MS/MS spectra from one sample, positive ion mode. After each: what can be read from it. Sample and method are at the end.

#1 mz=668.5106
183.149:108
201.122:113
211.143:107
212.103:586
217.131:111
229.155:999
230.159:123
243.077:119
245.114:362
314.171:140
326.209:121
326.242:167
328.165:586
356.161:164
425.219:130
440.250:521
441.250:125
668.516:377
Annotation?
C33H66N9O5+; most likely C33H65N9O5 as [M+H]+. No structure assigned. This scan alone may not settle the call. Confidence 0.83. Retention 5.0 min.
Peaks: m/z 668.516 C33H66N9O5+ (precursor) | m/z 441.250 C18H33N8O5+ | m/z 217.131 C13H17N2O+ | m/z 212.103 C9H14N3O3+ | m/z 211.143 C11H19N2O2+ | m/z 201.122 C9H17N2O3+ | m/z 183.149 C10H19N2O+
Possible structures for C33H65N9O5 [M+H]+ (probability): mevalagmapeptide, CNC(C(=O)NC(C(=O)N(C)C(C(=O)N(C)C(C(=O)NC(C(=O)NCCCCN=C(N)N)C(C)C)C(C)C)C(C)C)C(C)C)C(C)C (0.24) | not listed (0.76)

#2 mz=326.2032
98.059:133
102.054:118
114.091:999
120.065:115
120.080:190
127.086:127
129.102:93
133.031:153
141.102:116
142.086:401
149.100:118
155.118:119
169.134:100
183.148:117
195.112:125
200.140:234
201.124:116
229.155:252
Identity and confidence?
Tentative composition C16H28N3O4+. This scan alone may not settle the call. Confidence 0.72. Retention 5.1 min.
Peaks: m/z 229.155 C11H21N2O3+ (loss of C5H7NO) | m/z 195.112 C10H15N2O2+ (loss of C6H13NO2) | m/z 183.148 C10H19N2O+ (loss of C6H9NO3) | m/z 169.134 C9H17N2O+ (loss of C7H11NO3) | m/z 155.118 C8H15N2O+ (loss of C8H13NO3) | m/z 142.086 C7H12NO2+ (loss of C9H16N2O2) | m/z 141.102 C7H13N2O+ (loss of C9H15NO3) | m/z 129.102 C6H13N2O+ (loss of C10H15NO3) | m/z 127.086 C6H11N2O+ (loss of C10H17NO3) | m/z 120.080 C8H10N+ | m/z 120.065 C4H10NO3+ | m/z 114.091 C6H12NO+ | m/z 102.054 C4H8NO2+ | m/z 98.059 C5H8NO+

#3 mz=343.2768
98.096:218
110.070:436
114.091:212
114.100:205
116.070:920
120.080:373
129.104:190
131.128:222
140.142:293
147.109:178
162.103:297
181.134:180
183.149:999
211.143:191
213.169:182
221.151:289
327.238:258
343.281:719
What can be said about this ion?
Tentative composition C16H35N6O2+. This scan alone may not settle the call. Confidence 0.73. Retention 4.9 min.
Peaks: m/z 343.281 C16H35N6O2+ (precursor) | m/z 213.169 C10H21N4O+ (loss of C6H14N2O) | m/z 211.143 C11H19N2O2+ (loss of C5H16N4) | m/z 183.149 C10H19N2O+ (loss of C6H16N4O) | m/z 181.134 C10H17N2O+ (loss of C6H18N4O) | m/z 140.142 C9H18N+ | m/z 131.128 C5H15N4+ | m/z 120.080 C8H10N+ | m/z 116.070 C5H10NO2+ | m/z 114.100 C5H12N3+ | m/z 114.091 C6H12NO+ | m/z 110.070 C5H8N3+ | m/z 98.096 C6H12N+

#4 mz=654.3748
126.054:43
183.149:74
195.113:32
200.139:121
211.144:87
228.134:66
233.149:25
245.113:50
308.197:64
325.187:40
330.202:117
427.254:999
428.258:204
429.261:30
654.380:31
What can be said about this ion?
[M+H]+ of C30H51N7O9; a weak lead is CCC(C)C(NC(=O)C(N)CC(N)=O)C(=O)N1CCCC1C(=O)N1CCCC1C(=O)NC(CC(C)C)C(=O)NC(C(=O)O)C(C)O or something close to it. Likely class: Polypeptides. Confidence 0.52. Retention 4.8 min.
Peaks: m/z 654.380 C30H52N7O9+ (precursor) | m/z 228.134 C10H18N3O3+ | m/z 211.144 C11H19N2O2+ | m/z 200.139 C9H18N3O2+ | m/z 183.149 C10H19N2O+ | m/z 126.054 C6H8NO2+
Possible structures for C30H51N7O9 [M+H]+ (probability): CCC(C)C(NC(=O)C(N)CC(N)=O)C(=O)N1CCCC1C(=O)N1CCCC1C(=O)NC(CC(C)C)C(=O)NC(C(=O)O)C(C)O (0.37) | CC(C)CC(NC(=O)C1CCCN1C(=O)C1CCCN1C(=O)C(CC(C)C)NC(=O)C(N)CC(N)=O)C(=O)NC(C(=O)O)C(C)O (0.06) | not listed (0.57)

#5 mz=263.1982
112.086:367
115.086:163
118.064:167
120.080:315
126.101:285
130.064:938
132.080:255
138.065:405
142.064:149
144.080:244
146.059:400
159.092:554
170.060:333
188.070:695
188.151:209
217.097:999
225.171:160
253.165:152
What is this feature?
Small ions: 115.086 C5H11N2O+. Formula: undetermined. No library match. Retention 4.6 min.

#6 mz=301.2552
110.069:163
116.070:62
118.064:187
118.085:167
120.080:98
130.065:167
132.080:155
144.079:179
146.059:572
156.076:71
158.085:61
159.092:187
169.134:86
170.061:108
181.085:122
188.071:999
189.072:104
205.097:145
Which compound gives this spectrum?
Small ions: 118.085 C5H12NO2+. Formula: undetermined. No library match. Retention 4.7 min.

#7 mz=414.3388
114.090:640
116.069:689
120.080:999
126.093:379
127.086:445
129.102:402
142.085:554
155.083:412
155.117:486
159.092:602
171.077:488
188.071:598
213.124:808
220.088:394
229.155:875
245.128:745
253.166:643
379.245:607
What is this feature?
Small ions: 126.093 C7H12NO+, 116.069 C5H10NO2+. Tentative formulas, best first: C27H44NO2+ 0.12. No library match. Retention 4.8 min.

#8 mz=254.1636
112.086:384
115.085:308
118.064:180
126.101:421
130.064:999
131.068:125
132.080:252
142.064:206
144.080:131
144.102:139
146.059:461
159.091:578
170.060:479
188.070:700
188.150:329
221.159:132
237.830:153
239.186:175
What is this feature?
Formula: undetermined. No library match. Retention 4.8 min.

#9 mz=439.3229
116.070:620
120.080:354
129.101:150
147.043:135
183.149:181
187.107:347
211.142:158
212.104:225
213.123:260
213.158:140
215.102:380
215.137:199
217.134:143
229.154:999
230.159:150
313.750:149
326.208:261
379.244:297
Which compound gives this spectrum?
Small ions: 116.070 C5H10NO2+. Formula: undetermined. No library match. Retention 4.7 min.

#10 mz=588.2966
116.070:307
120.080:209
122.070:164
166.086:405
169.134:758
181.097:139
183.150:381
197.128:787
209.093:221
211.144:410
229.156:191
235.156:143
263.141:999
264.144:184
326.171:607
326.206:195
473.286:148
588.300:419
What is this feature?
C29H42N5O8+; most likely C29H41N5O8 as [M+H]+. No structure assigned. This scan alone may not settle the call. Confidence 0.93. Retention 4.9 min.
Peaks: m/z 588.300 C29H42N5O8+ (precursor) | m/z 263.141 C19H19O+ | m/z 235.156 C12H19N4O+ | m/z 211.144 C11H19N2O2+ | m/z 197.128 C10H17N2O2+ | m/z 183.150 C10H19N2O+ | m/z 181.097 C9H13N2O2+ | m/z 169.134 C9H17N2O+ | m/z 166.086 C9H12NO2+ | m/z 122.070 C6H8N3+ | m/z 120.080 C8H10N+ | m/z 116.070 C5H10NO2+
Possible structures for C29H41N5O8 [M+H]+ (probability): CC(C)C(NC(=O)C1CCCN1)C(=O)NC(CCC(=O)O)C(=O)N1CCCC1C(=O)NC(Cc1ccccc1)C(=O)O (0.44) | not listed (0.56)

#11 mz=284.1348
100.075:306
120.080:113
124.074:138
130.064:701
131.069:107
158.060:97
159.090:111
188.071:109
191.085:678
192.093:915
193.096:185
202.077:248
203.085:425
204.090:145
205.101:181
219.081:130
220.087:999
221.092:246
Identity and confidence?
Likely calcium adduct ion: CaC10H25N2O3Na+. Confidence 0.56. Retention 5.1 min.

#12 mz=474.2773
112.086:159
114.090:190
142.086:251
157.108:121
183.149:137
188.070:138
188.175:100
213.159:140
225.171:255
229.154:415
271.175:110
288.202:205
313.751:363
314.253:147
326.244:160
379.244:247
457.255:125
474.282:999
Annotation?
Formula: undetermined. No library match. Retention 4.7 min.

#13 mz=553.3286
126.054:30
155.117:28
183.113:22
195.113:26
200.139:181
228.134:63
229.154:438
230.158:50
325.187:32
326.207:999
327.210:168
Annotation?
[M+H]+ of C26H44N6O7; a weak lead is CCC(C)C(NC(=O)C(N)CC(N)=O)C(=O)N1CCCC1C(=O)N1CCCC1C(=O)NC(CC(C)C)C(=O)O or something close to it. Likely class: Polypeptides. Confidence 0.52. Retention 5.0 min.
Peaks: m/z 229.154 C11H21N2O3+ | m/z 228.134 C10H18N3O3+ | m/z 200.139 C9H18N3O2+
Possible structures for C26H44N6O7 [M+H]+ (probability): CCC(C)C(NC(=O)C(N)CC(N)=O)C(=O)N1CCCC1C(=O)N1CCCC1C(=O)NC(CC(C)C)C(=O)O (0.30) | CCC(C)C(NC(=O)C1CCCN1C(=O)C1CCCN1C(=O)C(NC(=O)C(N)CC(N)=O)C(C)CC)C(=O)O (in silico) (0.10) | not listed (0.60)

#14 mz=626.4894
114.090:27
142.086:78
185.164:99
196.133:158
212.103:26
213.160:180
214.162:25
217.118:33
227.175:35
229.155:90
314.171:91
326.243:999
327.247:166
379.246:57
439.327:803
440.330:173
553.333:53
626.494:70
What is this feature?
C32H64N7O5+; most likely C32H63N7O5 as [M+H]+. No structure assigned. Confidence 0.75. Retention 4.7 min.
Peaks: m/z 626.494 C32H64N7O5+ (precursor) | m/z 439.327 C23H43N4O4+ (loss of C9H21N3O) | m/z 379.246 C22H35O5+ | m/z 213.160 C11H21N2O2+ | m/z 196.133 C11H18NO2+ | m/z 185.164 C10H21N2O+ | m/z 142.086 C7H12NO2+

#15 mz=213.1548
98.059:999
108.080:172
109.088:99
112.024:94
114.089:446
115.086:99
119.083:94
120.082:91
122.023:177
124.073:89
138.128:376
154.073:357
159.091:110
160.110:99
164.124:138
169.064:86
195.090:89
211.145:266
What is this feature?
Small ions: 138.128 C9H16N+. Formula: undetermined. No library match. Retention 4.7 min.

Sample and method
Organism or sample type: Photorhabdus or Xenorhabdus
Instrument: impact
Preparation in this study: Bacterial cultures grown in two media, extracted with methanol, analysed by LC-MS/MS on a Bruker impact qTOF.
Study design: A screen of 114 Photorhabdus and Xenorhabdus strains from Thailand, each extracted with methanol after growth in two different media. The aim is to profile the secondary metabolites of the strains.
Sample: extract: methanol; method: Bruker impact qTOF LC-MS/MS; material: bacterial culture extract
Project: PhotoXeno Thai screen
Keywords: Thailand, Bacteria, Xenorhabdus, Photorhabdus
